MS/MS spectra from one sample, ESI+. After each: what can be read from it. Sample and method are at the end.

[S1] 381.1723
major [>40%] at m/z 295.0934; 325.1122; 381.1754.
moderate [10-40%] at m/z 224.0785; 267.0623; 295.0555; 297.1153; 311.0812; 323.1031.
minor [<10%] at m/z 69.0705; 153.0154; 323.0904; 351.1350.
Losses from the precursor: C4H8 to 325.1122. Small ions: 69.0705 C5H9+. tR 5.4 min.

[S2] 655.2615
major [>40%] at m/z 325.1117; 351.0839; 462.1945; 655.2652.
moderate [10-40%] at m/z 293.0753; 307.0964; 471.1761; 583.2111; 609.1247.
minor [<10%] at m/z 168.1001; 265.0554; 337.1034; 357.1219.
Likely formula C37H38N2O9 ([M+H]+, ion C37H39N2O9+). tR 4.3 min.
Fragment ions: 168.1001: C9H14NO2+; 265.0554: C9H13O9+; 293.0753: C13H13N2O6+; 307.0964: C19H15O4+; 357.1219: C22H17N2O3+; 583.2111: C33H31N2O8+; 655.2652: C37H39N2O9+ precursor
Candidates for C37H38N2O9 [M+H]+, with the chance of each: COc1cc(C2Oc3c(OC)cc(C=CC(=O)NCCC(O)c4ccc(O)cc4)cc3C2C(=O)NCCc2ccc(O)cc2)ccc1O (in silico): 0.10; COc1ccc(CCNC(=O)C2c3cc(C=CC(=O)NCCc4ccc(O)cc4)cc(O)c3OC2c2ccc(OC)c(OC)c2)cc1O (in silico): 0.04; not listed: 0.86

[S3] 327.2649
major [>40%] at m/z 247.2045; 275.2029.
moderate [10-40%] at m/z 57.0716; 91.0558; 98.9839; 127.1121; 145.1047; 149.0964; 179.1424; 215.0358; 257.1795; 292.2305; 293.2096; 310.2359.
Candidate ion formulas, none certain: C18H35N2O3+ (score 0.77, explains 50%). If right, neutral C18H34N2O3, [M+H]+. Assuming C18H35N2O3+: assigned ions: 310.2359 C18H32NO3+, 247.2045 C17H27O+, 179.1424 C12H19O+, 149.0964 C10H13O+, 127.1121 C8H15O+, 91.0558 C7H7+, 57.0716 C4H9+. Losses from the precursor: H2O + NH3 to 292.2305. tR 6.3 min.

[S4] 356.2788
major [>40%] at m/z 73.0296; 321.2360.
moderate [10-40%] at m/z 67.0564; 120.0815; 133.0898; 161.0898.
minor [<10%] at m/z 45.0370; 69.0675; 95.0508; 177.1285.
Tentative composition C20H38NO4+. Another ion of the same compound would help confirm this. tR 6.2 min.
Fragment ions: 73.0296: C3H5O2+; 95.0508: C6H7O+; 120.0815: C8H10N+; 177.1285: C12H17O+

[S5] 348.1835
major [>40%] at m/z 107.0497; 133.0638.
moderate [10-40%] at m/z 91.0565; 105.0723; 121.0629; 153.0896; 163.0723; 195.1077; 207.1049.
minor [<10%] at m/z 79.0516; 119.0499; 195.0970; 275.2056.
Likely formula C19H22O5 ([M+NH4]+, ion C19H26NO5+). This scan alone may not settle the call. tR 6.1 min.
Fragment ions: 107.0497: C7H7O+; 119.0499: C8H7O+; 133.0638: C9H9O+; 153.0896: C9H13O2+

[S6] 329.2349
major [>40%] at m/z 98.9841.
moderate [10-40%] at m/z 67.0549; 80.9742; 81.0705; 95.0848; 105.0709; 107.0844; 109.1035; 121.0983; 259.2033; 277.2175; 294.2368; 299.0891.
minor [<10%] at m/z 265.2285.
Small ions: 81.0705 C6H9+, 67.0549 C5H7+. tR 5.3 min.

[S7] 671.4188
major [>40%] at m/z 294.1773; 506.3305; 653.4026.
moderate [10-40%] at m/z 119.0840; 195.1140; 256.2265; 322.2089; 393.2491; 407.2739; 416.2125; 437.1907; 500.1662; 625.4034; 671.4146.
Tentative composition C35H55N6O7+. This scan alone may not settle the call. tR 6.1 min.
Fragment ions: 119.0840: C9H11+; 195.1140: C10H15N2O2+; 256.2265: C15H30NO2+; 294.1773: C10H24N5O5+; 322.2089: C12H28N5O5+; 416.2125: C17H30N5O7+; 625.4034: C34H53N6O5+; 653.4026: C35H53N6O6+; 671.4146: C35H55N6O7+ precursor

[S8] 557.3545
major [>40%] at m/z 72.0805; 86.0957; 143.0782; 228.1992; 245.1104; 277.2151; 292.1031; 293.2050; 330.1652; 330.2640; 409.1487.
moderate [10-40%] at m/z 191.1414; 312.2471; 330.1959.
Small ions: 86.0957 C5H12N+, 72.0805 C4H10N+. tR 5.2 min.

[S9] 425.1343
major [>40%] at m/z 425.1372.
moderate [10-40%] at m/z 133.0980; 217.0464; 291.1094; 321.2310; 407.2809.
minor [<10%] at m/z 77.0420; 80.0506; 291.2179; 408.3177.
The ion is C22H26KO6+. Another ion of the same compound would help confirm this. tR 5.2 min.

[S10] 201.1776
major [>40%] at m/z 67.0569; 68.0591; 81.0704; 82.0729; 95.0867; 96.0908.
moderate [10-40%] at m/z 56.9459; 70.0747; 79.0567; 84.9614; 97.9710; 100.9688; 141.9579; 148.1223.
Unassigned. tR 4.0 min.

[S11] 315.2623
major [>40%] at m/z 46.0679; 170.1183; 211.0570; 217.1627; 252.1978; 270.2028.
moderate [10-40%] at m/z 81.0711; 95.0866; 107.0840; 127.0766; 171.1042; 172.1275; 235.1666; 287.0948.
Losses from the precursor: C2H7N to 270.2028. Small ions: 95.0866 C7H11+, 81.0711 C6H9+. tR 4.0 min.

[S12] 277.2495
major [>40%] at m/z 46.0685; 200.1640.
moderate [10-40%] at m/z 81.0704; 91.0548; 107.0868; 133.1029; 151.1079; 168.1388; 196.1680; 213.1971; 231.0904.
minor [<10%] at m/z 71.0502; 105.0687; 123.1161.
Unknown. tR 4.4 min.

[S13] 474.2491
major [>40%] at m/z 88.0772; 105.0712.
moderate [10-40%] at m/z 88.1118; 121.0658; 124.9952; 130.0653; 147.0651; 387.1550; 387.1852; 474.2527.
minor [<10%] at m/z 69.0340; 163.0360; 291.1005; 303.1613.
Small ions: 88.1118 C5H14N+, 88.0772 C4H10NO+. tR 5.5 min.

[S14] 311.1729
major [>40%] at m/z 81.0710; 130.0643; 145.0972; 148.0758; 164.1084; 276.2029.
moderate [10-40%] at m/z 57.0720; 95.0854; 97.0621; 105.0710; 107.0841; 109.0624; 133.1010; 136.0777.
Likely formula C19H22N2O2 ([M+H]+, ion C19H23N2O2+). This scan alone may not settle the call. tR 5.1 min.
Fragment ions: 81.0710: C6H9+; 95.0854: C7H11+; 105.0710: C8H9+; 107.0841: C8H11+; 130.0643: C9H8N+; 133.1010: C10H13+; 145.0972: C6H13N2O2+; 148.0758: C9H10NO+; 164.1084: C10H14NO+

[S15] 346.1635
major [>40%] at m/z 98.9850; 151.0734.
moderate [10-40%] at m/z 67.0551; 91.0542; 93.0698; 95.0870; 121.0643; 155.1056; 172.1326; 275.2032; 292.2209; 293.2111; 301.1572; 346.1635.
Small ions: 95.0870 C7H11+, 67.0551 C5H7+. tR 4.5 min.

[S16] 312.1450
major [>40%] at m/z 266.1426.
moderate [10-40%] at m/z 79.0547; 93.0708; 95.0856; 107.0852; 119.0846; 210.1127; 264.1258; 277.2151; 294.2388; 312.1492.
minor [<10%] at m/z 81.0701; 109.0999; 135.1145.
Small ions: 93.0708 C7H9+, 81.0701 C6H9+, 79.0547 C6H7+. tR 5.1 min.

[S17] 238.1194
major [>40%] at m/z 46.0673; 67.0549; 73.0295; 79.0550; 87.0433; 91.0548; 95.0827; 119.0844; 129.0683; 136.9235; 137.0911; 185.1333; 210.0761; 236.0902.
Small ions: 91.0548 C7H7+, 87.0433 C4H7O2+, 79.0550 C6H7+, 73.0295 C3H5O2+, 67.0549 C5H7+. tR 4.1 min.

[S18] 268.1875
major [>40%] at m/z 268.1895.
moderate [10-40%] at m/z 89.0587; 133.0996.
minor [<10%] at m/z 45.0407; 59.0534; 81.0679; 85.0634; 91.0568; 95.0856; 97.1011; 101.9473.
Small ions: 97.1011 C7H13+, 89.0587 C4H9O2+. tR 4.9 min.

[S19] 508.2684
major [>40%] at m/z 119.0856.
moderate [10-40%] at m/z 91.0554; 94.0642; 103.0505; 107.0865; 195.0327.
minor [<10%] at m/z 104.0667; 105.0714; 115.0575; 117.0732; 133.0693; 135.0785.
Candidate ion formulas, none certain: C25H43NNaO6S+ (score 0.10, explains 100%). Small ions: 107.0865 C8H11+. tR 6.0 min.

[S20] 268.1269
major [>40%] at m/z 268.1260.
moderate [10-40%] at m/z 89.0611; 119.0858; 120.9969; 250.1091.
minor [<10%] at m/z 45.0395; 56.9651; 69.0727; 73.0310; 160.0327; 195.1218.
Small ions: 89.0611 C4H9O2+. tR 4.4 min.

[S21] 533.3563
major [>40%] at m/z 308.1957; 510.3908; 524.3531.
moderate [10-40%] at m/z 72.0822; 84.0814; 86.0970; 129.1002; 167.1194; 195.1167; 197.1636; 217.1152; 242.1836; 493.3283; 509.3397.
Small ions: 167.1194 C9H15N2O+, 86.0970 C5H12N+, 84.0814 C5H10N+, 72.0822 C4H10N+. tR 5.8 min.

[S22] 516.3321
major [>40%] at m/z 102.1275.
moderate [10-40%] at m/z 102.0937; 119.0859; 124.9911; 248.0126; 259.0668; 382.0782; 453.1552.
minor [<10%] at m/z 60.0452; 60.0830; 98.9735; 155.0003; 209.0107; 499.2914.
Candidate ion formulas, none certain: C27H50NO6S+ (score 0.10, explains 72%). Small ions: 119.0859 C9H11+, 102.1275 C6H16N+. tR 6.0 min.

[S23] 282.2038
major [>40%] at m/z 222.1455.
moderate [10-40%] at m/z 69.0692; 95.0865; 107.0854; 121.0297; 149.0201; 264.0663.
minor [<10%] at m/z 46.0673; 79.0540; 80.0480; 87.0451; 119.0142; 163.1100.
Small ions: 95.0865 C7H11+, 69.0692 C5H9+. tR 4.1 min.

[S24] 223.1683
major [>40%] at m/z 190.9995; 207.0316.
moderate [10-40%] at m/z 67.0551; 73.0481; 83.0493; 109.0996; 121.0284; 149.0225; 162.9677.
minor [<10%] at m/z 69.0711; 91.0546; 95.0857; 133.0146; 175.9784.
Likely formula C14H22O2 ([M+H]+, ion C14H23O2+). Much of the strong signal is not assigned to this ion. tR 4.5 min.

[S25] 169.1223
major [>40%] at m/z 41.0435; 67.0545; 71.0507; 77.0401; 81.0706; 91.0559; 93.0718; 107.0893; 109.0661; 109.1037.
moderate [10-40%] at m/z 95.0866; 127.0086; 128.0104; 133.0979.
The ion is C10H17O2+. Possibly formed in the source. tR 3.8 min.

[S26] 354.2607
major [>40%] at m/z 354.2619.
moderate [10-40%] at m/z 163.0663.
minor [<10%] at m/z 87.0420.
Tentative composition C18H37NNaO4+. Another ion of the same compound would help confirm this. tR 5.7 min.

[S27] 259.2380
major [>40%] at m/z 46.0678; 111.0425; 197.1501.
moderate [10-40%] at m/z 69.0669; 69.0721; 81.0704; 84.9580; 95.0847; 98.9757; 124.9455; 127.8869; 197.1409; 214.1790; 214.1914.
Losses from the precursor: C2H7N to 214.1790. Small ions: 81.0704 C6H9+. tR 4.3 min.

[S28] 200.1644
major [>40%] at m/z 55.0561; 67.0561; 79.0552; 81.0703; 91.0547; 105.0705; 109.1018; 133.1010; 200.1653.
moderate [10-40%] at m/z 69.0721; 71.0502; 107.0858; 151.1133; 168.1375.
The ion is C11H22NO2+. tR 4.4 min.
Fragment ions: 71.0502: C4H7O+; 79.0552: C6H7+; 81.0703: C6H9+; 91.0547: C7H7+; 105.0705: C8H9+; 107.0858: C8H11+; 109.1018: C8H13+; 133.1010: C10H13+; 151.1133: C10H15O+; 168.1375: C10H18NO+; 200.1653: C11H22NO2+ precursor

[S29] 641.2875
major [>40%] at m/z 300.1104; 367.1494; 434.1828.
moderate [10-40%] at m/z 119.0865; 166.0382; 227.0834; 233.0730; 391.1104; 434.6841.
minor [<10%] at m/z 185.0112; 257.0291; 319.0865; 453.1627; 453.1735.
Candidate ion formulas, none certain: C37H41N2O8+ (score 0.09, explains 88%). tR 6.0 min.

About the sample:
Source given for the study: unidentified soil organisms
Acquired on: TripleTOF 5600
Material: soil
Method: positive mode, TripleTOF 5600
Data set: Nitrogen deposition soil samples
